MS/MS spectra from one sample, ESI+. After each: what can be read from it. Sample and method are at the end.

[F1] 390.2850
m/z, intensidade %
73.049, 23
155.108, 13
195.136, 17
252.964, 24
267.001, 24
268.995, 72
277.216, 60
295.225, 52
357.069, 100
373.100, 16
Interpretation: Tentative composition C20H40NO6+. A better scan would help confirm this. Much of the strong signal is not assigned to this ion. Retention time: 24.8 min.

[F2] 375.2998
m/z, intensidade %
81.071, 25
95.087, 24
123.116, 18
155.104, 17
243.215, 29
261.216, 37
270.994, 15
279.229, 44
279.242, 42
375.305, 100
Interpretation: Small ions: 95.087 C7H11+, 81.071 C6H9+. No formula scored well. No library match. Retention time: 24.8 min.

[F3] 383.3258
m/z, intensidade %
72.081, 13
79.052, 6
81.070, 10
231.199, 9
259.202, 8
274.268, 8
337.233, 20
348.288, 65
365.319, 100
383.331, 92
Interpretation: Small ions: 81.070 C6H9+, 72.081 C4H10N+. No formula scored well. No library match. Retention time: 24.9 min.

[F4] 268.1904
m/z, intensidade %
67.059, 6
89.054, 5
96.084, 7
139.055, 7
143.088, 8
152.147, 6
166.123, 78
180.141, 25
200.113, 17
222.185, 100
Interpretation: The ion is C15H26NO3+. A better scan would help confirm this. Estimated probability 0.97. Retention time: 24.9 min.
Peak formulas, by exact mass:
- m/z 139.055 C11H7+
- m/z 166.123 C10H16NO+
- m/z 222.185 C14H24NO+

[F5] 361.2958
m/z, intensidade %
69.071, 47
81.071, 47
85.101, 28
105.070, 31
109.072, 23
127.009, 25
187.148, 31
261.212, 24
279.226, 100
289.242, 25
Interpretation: Small ions: 105.070 C8H9+, 85.101 C6H13+, 81.071 C6H9+, 69.071 C5H9+. No formula scored well. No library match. Retention time: 24.9 min.

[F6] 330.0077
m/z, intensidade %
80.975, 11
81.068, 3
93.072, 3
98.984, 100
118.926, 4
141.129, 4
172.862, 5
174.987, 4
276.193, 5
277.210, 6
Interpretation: Reads as inorganic or metal-containing ion. Estimated probability 0.80. Retention time: 24.9 min.

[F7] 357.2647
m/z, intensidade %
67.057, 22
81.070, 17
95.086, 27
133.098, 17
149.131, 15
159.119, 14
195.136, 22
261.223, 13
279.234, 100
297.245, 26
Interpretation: The ion is C20H37O5+. A better scan would help confirm this. Estimated probability 0.98. Retention time: 25.0 min.
Peak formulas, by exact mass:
- m/z 81.070 C6H9+
- m/z 95.086 C7H11+
- m/z 261.223 C18H29O+
- m/z 279.234 C18H31O2+
- m/z 297.245 C18H33O3+

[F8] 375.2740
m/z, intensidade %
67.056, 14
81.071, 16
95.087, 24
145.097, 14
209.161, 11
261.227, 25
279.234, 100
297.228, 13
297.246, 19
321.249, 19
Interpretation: Tentative composition C20H39O6+. This ion alone may not settle the call. Retention time: 25.0 min.

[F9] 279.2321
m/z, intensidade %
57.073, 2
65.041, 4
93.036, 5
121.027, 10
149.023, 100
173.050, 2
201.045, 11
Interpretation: Tentative composition C18H31O2+. This spectrum alone may not be enough to confirm it. Much of the strong signal is not assigned to this ion. Retention time: 25.0 min.

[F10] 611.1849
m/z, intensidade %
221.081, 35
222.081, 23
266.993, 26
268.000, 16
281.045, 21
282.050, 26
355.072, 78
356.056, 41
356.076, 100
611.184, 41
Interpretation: Reads as siloxane background ion. Estimated probability 0.95. Retention time: 25.0 min.

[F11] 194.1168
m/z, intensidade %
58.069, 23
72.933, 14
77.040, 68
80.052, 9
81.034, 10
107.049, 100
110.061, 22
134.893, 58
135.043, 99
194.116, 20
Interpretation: The ion is C11H16NO2+. A better scan would help confirm this. Retention time: 25.0 min.

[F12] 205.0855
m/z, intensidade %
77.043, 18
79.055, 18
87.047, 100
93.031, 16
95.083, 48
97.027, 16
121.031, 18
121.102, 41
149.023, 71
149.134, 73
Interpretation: Tentative composition C12H13O3+. This spectrum alone may not be enough to confirm it. Much of the strong signal is not assigned to this ion. Retention time: 25.0 min.

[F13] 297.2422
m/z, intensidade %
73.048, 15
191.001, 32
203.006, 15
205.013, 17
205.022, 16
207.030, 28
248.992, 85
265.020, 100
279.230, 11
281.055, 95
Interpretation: Reads as siloxane background ion. Estimated probability 0.95. Retention time: 25.0 min.

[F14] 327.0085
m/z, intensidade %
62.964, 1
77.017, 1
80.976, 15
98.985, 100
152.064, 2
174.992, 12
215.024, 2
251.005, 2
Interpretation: Tentative composition C9H19Cl3O4P+. Retention time: 25.0 min.

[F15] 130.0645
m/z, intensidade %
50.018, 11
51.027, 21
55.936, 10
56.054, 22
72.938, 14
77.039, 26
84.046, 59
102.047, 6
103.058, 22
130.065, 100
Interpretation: Small ions: 77.039 C6H5+. No formula scored well. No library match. Retention time: 25.0 min.

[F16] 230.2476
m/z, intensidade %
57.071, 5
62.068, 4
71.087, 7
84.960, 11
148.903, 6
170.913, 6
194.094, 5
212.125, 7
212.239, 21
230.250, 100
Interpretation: Mass differences fit H2O to 212.239. Small ions: 57.071 C4H9+. No formula scored well. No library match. Retention time: 25.0 min.

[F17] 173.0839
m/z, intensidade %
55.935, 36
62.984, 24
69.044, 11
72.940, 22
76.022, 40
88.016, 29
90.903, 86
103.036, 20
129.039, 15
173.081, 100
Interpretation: Small ions: 69.044 C3H5N2+. No formula scored well. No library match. Retention time: 25.1 min.

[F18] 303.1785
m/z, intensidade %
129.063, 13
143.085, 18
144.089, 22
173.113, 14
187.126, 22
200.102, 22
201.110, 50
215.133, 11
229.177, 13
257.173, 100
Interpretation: The ion is C18H24NO3+. What was isolated is the M+1 isotope of that ion. Retention time: 25.1 min.

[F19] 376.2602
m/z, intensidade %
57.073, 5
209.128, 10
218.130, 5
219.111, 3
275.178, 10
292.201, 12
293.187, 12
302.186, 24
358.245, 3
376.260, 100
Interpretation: Tentatively CC(C)(C)C(=O)Nc1cc(NC(=O)C(C)(C)C)cc(NC(=O)C(C)(C)C)c1 (C21H33N3O3, [M+H]+). Estimated probability 0.69. Retention time: 25.1 min.
Ranked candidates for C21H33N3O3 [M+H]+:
- CC(C)(C)C(=O)Nc1cc(NC(=O)C(C)(C)C)cc(NC(=O)C(C)(C)C)c1, p=0.69
- something else, p=0.31
Peak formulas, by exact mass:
- m/z 209.128 C11H17N2O2+
- m/z 218.130 C12H16N3O+
- m/z 275.178 C16H23N2O2+
- m/z 292.201 C16H26N3O2+
- m/z 293.187 C16H25N2O3+
- m/z 302.186 C17H24N3O2+
- m/z 376.260 precursor

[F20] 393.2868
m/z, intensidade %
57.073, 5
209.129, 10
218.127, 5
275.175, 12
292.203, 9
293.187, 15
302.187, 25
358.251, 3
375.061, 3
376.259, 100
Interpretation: Tentatively CC(C)(C)C(=O)Nc1cc(NC(=O)C(C)(C)C)cc(NC(=O)C(C)(C)C)c1 (C21H33N3O3, [M+NH4]+). Likely class: Benzene and substituted derivatives. Estimated probability 0.64. Retention time: 25.1 min.
Ranked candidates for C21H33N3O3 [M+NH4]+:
- CC(C)(C)C(=O)Nc1cc(NC(=O)C(C)(C)C)cc(NC(=O)C(C)(C)C)c1, p=0.64
- N-[3,5-bis(2-methylbutanoylamino)phenyl]-2-methylbutanamide, CCC(C)C(=O)Nc1cc(NC(=O)C(C)CC)cc(NC(=O)C(C)CC)c1, p=0.05
- something else, p=0.31
Peak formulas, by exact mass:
- m/z 209.129 C11H17N2O2+
- m/z 275.175 C16H23N2O2+
- m/z 292.203 C16H26N3O2+
- m/z 293.187 C16H25N2O3+
- m/z 302.187 C19H26O3+•
- m/z 376.259 C21H34N3O3+

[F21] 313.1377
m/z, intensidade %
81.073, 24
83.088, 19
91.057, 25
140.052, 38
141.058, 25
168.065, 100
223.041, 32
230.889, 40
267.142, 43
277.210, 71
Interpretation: Tentative composition C17H18N3O3+. What was isolated is the M+1 isotope of that ion. Retention time: 25.2 min.

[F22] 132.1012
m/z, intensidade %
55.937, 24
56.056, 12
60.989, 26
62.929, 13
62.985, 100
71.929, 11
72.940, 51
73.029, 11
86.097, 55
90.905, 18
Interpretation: The ion is C6H14NO2+. Much of the strong signal is not assigned to this ion. Retention time: 25.2 min.

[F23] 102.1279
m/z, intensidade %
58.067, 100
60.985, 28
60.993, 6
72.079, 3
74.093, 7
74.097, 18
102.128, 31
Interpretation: The ion is C6H16N+. A better scan would help confirm this. Retention time: 25.2 min.

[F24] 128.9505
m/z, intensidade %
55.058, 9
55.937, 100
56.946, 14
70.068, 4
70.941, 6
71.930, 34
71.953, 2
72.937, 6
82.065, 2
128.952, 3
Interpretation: Reads as inorganic or metal-containing ion. Estimated probability 0.80. Retention time: 25.2 min.

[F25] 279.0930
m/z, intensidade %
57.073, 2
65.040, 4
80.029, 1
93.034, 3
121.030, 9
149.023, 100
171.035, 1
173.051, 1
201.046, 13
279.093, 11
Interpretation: The ion is C18H16OP+. Much of the strong signal is not assigned to this ion. Retention time: 25.2 min.

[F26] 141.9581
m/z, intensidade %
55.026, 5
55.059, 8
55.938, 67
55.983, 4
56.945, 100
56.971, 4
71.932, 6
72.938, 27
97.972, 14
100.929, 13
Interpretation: Reads as inorganic or metal-containing ion. Estimated probability 0.80. Retention time: 25.2 min.

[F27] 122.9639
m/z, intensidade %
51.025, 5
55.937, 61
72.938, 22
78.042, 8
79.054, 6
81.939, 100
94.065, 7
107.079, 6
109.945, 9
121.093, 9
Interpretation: Reads as inorganic or metal-containing ion. Estimated probability 0.80. Retention time: 25.3 min.

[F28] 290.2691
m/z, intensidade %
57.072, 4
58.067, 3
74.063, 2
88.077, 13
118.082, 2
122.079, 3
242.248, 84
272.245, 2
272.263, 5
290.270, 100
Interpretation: C16H36NO3+; most likely C16H35NO3 as [M+H]+. No structure assigned. A better scan would help confirm this. Estimated probability 0.75. Retention time: 25.3 min.
Ranked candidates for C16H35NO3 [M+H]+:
- N,N-bis(2-hydroxyethyl)dodecan-1-amine oxide, CCCCCCCCCCCC[N+]([O-])(CCO)CCO, p=0.42
- something else, p=0.58
Peak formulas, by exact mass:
- m/z 242.248 C15H32NO+
- m/z 290.270 precursor

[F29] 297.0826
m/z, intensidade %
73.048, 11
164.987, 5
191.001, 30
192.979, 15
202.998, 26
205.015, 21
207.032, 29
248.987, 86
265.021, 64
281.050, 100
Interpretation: Reads as siloxane background ion. Estimated probability 0.95. Retention time: 25.3 min.

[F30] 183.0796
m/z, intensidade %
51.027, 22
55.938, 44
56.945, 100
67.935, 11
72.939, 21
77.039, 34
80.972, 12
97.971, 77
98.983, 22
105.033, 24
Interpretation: Mass differences fit C6H6 to 105.033. Small ions: 77.039 C6H5+. No formula scored well. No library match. Retention time: 25.3 min.

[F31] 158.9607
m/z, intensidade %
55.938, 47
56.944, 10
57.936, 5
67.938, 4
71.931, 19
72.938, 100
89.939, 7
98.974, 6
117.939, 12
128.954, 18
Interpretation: Reads as inorganic or metal-containing ion. Estimated probability 0.80. Retention time: 25.3 min.

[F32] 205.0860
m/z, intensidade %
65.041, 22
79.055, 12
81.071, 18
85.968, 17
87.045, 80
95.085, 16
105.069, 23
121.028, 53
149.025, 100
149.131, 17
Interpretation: C12H13O3+; most likely C12H12O3 as [M+H]+. No structure assigned. Retention time: 25.4 min.

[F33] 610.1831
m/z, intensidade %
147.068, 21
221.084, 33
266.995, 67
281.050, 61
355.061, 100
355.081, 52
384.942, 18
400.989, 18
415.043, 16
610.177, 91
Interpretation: Reads as siloxane background ion. A better scan would help confirm this. Estimated probability 0.93. Retention time: 25.4 min.

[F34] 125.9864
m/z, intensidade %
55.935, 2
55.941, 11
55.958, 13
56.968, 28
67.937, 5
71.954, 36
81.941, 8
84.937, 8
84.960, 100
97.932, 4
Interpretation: Reads as inorganic or metal-containing ion. Estimated probability 0.80. Retention time: 25.4 min.

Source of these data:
Source given for the study: vinegar
Acquired on: Agilent 5977B,  TripleTOF5600
Sample metadata: material: commercial vinegar
Project: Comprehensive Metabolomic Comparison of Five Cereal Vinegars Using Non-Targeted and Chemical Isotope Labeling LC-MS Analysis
